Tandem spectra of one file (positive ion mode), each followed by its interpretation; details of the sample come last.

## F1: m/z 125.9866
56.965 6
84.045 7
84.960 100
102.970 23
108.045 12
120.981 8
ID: Reads as calcium adduct ion (CaC3H4NO2+). Retention time: 4.4 min.

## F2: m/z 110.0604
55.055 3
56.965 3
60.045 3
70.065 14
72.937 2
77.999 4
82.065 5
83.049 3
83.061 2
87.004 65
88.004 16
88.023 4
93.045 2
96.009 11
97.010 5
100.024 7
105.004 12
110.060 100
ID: Tentative composition C6H8NO+. This spectrum alone may not be enough to confirm it. Retention time: 4.4 min.

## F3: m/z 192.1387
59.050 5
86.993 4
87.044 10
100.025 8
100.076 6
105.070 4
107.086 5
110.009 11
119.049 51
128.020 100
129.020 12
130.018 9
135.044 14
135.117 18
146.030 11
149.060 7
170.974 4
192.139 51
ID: Tentative composition C12H18NO+. Much of the strong signal is not assigned to this ion. Retention time: 4.4 min.

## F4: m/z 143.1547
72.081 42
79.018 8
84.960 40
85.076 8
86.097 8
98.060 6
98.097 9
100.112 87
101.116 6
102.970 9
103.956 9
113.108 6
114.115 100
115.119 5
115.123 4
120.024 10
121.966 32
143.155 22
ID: C8H19N2+; most likely C8H18N2 as [M+H]+. No structure assigned. Retention time: 4.4 min.
Fragment ions: m/z 72.081 C4H10N+ (C4H9N lost); m/z 85.076 C4H9N2+ (C4H10 lost); m/z 86.097 C5H12N+ (C3H7N lost); m/z 98.097 C6H12N+ (C2H7N lost); m/z 100.112 C6H14N+ (C2H5N lost); m/z 113.108 C6H13N2+ (C2H6 lost); m/z 115.123 C6H15N2+ (C2H4 lost); m/z 143.155 precursor

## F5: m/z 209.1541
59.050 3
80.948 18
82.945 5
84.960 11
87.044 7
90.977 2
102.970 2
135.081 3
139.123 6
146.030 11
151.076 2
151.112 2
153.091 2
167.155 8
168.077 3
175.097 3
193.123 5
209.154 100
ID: Tentative composition C13H21O2+. A better scan would help confirm this. Retention time: 4.4 min.

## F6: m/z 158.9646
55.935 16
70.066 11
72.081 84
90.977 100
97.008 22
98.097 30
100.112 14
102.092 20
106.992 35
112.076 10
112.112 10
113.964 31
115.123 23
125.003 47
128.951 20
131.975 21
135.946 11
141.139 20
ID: Not annotated. Retention time: 4.5 min.

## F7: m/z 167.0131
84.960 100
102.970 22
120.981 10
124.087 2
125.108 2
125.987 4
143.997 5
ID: Reads as inorganic or metal-containing ion. Retention time: 4.5 min.

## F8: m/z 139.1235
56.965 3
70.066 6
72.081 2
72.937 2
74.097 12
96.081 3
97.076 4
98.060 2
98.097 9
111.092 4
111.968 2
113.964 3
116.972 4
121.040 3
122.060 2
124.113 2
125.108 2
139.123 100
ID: Tentative composition C8H15N2+. A better scan would help confirm this. Retention time: 4.5 min.
Fragment ions: m/z 70.066 C4H8N+ (C4H7N lost); m/z 72.081 C4H10N+ (C4H5N lost); m/z 74.097 C4H12N+ (C4H3N lost); m/z 96.081 C6H10N+ (C2H5N lost); m/z 97.076 C5H9N2+ (C3H6 lost); m/z 98.097 C6H12N+ (C2H3N lost); m/z 111.092 C6H11N2+ (C2H4 lost); m/z 125.108 C7H13N2+ (CH2 lost); m/z 139.123 precursor

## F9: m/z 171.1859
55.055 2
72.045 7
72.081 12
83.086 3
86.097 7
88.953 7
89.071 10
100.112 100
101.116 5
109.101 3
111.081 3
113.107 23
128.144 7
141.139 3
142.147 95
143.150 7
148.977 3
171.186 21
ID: C10H23N2+; most likely C10H22N2 as [M+H]+. No structure assigned. Retention time: 4.5 min.
Candidates for C10H22N2 [M+H]+, with the chance of each: N,N,N',N'-tetraethylethene-1,2-diamine, CCN(C=CN(CC)CC)CC: 0.17; none of these: 0.83
Fragment ions: m/z 72.081 C4H10N+ (C6H13N lost); m/z 86.097 C5H12N+ (C5H11N lost); m/z 100.112 C6H14N+ (C4H9N lost); m/z 113.107 C6H13N2+ (C4H10 lost); m/z 128.144 C8H18N+ (C2H5N lost); m/z 171.186 precursor

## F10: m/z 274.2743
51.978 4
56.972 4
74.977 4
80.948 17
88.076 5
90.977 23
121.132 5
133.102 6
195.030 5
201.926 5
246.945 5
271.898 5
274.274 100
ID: Tentative composition C16H36NO2+. Retention time: 4.5 min.

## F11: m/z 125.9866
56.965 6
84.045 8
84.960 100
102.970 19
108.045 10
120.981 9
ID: Reads as calcium adduct ion (CaC3H4NO2+). Retention time: 4.5 min.

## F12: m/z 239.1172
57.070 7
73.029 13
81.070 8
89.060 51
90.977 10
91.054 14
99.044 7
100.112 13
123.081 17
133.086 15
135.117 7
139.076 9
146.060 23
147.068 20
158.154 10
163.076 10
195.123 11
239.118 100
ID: Tentative composition C15H15N2O+. A better scan would help confirm this. Retention time: 4.5 min.

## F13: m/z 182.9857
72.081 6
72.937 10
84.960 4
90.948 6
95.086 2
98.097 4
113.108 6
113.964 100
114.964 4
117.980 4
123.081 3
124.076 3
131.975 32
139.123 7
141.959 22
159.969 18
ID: Reads as inorganic or metal-containing ion. Retention time: 4.5 min.

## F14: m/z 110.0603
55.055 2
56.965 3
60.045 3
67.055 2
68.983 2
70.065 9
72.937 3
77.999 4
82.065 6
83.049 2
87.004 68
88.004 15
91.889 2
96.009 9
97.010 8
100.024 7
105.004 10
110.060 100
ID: Tentative composition C6H8NO+. This spectrum alone may not be enough to confirm it. Retention time: 4.6 min.

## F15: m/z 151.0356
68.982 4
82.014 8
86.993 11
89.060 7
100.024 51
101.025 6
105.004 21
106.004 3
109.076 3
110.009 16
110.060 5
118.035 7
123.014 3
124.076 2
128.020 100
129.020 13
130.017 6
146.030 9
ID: Reads as magnesium adduct ion (MgC5H7N2O2+). Retention time: 4.6 min.

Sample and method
MS platform: Q Exactive
Run details: run type: blank
Data set: IBD Stool Samples Metabolomics
Tags: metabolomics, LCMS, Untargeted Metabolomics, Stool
